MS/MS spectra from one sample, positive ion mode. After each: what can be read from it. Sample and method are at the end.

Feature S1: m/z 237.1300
91.0545/7 = C7H7+; 105.0338/48 = C7H5O+; 105.0701/3 = C8H9+;
116.9683/17; 117.0702/57 = C9H9+; 133.0650/14 = C9H9O+;
134.9788/3; 145.0651/9 = C10H9O+ (loss of C7H8); 191.0858/4 = C15H11+ (loss of C2H6O);
195.0365/31; 209.0962/4 = C15H13O+ (loss of C2H4); 219.0802/3;
219.1174/24 = C17H15+ (loss of H2O); 237.1279/100 = precursor
Assignment: C17H17O+; most likely C17H16O as [M+H]+. No structure assigned. Estimated probability 0.87. Retention 13.2 min.

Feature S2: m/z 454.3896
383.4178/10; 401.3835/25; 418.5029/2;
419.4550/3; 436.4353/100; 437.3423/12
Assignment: Ion formula probably C27H52NO4+. This scan alone may not settle the call. Some main peaks are unassigned, so the spectrum may be mixed. Retention 13.2 min.

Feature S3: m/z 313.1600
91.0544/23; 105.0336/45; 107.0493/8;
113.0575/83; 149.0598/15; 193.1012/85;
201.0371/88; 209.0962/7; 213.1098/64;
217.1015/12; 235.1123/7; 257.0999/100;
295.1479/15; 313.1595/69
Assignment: Ion formula probably C23H21O+. This scan alone may not settle the call. Retention 13.3 min.

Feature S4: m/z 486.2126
95.0856/6 = C7H11+; 100.1120/8; 102.0911/6;
105.0334/13 = C7H5O+; 135.0795/5; 140.1433/7;
149.0233/100 = C8H5O3+; 217.0858/40 = C13H13O3+; 235.0966/38 = C13H15O4+;
303.1588/5 = C18H23O4+; 383.1123/92 = C21H19O7+; 402.1915/5 = C22H28NO6+ (loss of C4H4O2);
433.4772/4; 469.1862/38 = C26H29O8+ (loss of NH3)
Assignment: C26H32NO8+; most likely C26H28O8 as [M+NH4]+. No structure assigned. Estimated probability 0.76. Retention 13.3 min.
Structure candidates for C26H28O8 [M+NH4]+, most likely first: CC1(C)COC(=O)c2ccc(cc2)C(=O)OCC(C)(C)COC(=O)c2ccc(cc2)C(=O)OC1, p=0.23; CC1(C)COC(=O)c2cccc(c2)C(=O)OCC(C)(C)COC(=O)c2cccc(c2)C(=O)OC1, p=0.20; CC1(C)COC(=O)c2ccccc2C(=O)OCC(C)(C)COC(=O)c2ccccc2C(=O)OC1, p=0.17; O=C1OCCCCCOC(=O)c2ccc(cc2)C(=O)OCCCCCOC(=O)c2ccc1cc2, p=0.04; none of these, p=0.36

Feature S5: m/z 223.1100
91.0545/1; 95.0494/1; 105.0337/27 = C7H5O+;
117.0701/3 = C9H9+; 121.0650/1; 129.0700/5 = C10H9+ (loss of C6H6O);
139.0755/2; 145.0650/20 = C10H9O+ (loss of C6H6); 153.0912/2;
167.1069/2; 195.1175/1; 205.1015/13 = C16H13+ (loss of H2O);
223.1122/100 = precursor
Assignment: C16H15O+; most likely C16H14O as [M+H]+. No structure assigned. Estimated probability 0.85. Retention 13.4 min.
Structure candidates for C16H14O [M+H]+, most likely first: Dypnone, CC(=CC(=O)c1ccccc1)c1ccccc1, p=0.07; 3-(4-methylphenyl)-1-phenylprop-2-en-1-one, Cc1ccc(C=CC(=O)c2ccccc2)cc1, p=0.07; 3-cyclohepta-1,3,6-trien-1-yl-1-phenylprop-2-en-1-one, O=C(C=CC1=CC=CCC=C1)c1ccccc1, p=0.07; 3-cyclohepta-1,4,6-trien-1-yl-1-phenylprop-2-en-1-one, O=C(C=CC1=CCC=CC=C1)c1ccccc1, p=0.03; none of these, p=0.76

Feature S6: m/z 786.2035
149.0234/12 = C8H5O3+; 184.0733/3; 193.0496/100 = C10H9O4+;
385.0922/4; 769.1762/47 = C40H33O16+ (loss of NH3)
Assignment: Tentatively O=C1OCCOC(=O)c2ccc(cc2)C(=O)OCCOC(=O)c2ccc(cc2)C(=O)OCCOC(=O)c2ccc(cc2)C(=O)OCCOC(=O)c2ccc1cc2 (C40H32O16, [M+NH4]+). Estimated probability 0.50. Retention 13.4 min.
Structure candidates for C40H32O16 [M+NH4]+, most likely first: O=C1OCCOC(=O)c2ccc(cc2)C(=O)OCCOC(=O)c2ccc(cc2)C(=O)OCCOC(=O)c2ccc(cc2)C(=O)OCCOC(=O)c2ccc1cc2, p=0.50; none of these, p=0.50

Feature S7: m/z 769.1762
149.0236/23 = C8H5O3+; 193.0500/100 = C10H9O4+; 385.0927/7 = C20H17O8+;
769.1778/19 = precursor
Assignment: Ion formula probably C40H33O16+. Estimated probability 0.69. Retention 13.5 min.
Structure candidates for C40H32O16 [M+H]+, most likely first: O=C1OCCOC(=O)c2ccc(cc2)C(=O)OCCOC(=O)c2ccc(cc2)C(=O)OCCOC(=O)c2ccc(cc2)C(=O)OCCOC(=O)c2ccc1cc2, p=0.33; none of these, p=0.67

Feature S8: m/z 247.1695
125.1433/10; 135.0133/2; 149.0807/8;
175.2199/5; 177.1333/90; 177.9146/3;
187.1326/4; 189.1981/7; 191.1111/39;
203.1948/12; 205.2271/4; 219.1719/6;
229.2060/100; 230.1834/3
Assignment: Ion formula C16H23O2+; adduct and structure open. This scan alone may not settle the call. Some main peaks are unassigned, so the spectrum may be mixed. Retention 13.6 min.

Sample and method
Source: Homo sapiens
Mass spectrometer: LTQ Orbitrap Velos
Material: primary human airway epithelial cells
Time: 36 h
Method: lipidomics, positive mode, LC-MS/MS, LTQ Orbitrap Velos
Treatment: icMERS-CoV infection
Extract: MPLEx chloroform/methanol, lipid phase
Data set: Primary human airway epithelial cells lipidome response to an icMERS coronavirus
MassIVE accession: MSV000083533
